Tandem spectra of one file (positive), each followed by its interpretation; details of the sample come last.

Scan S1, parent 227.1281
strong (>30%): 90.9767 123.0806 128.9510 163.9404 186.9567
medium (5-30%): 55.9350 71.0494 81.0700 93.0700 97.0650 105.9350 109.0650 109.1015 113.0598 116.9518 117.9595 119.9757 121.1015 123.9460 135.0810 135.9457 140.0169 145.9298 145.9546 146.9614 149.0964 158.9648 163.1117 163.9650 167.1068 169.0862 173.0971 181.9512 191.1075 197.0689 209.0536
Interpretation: Ion formula C12H19O4+; adduct and structure open. A better scan would help confirm this. Much of the strong signal is not assigned to this ion. Retention 2.8 min.

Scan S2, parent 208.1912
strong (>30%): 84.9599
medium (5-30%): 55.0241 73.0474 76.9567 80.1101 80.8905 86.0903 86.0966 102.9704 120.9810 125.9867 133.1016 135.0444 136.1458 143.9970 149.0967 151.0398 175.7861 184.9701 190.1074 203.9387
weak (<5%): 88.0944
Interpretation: Reads as inorganic or metal-containing ion. A better scan would help confirm this. Retention 2.8 min.

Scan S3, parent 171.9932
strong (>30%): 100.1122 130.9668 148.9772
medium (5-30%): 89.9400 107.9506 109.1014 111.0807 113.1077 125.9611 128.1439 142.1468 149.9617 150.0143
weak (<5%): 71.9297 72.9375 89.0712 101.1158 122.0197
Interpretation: Probably not a sample metabolite as such: iron adduct ion, FeC4H8N2O2+. Retention 2.8 min.

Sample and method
Species: Homo sapiens
Mass spectrometer: Q Exactive
Study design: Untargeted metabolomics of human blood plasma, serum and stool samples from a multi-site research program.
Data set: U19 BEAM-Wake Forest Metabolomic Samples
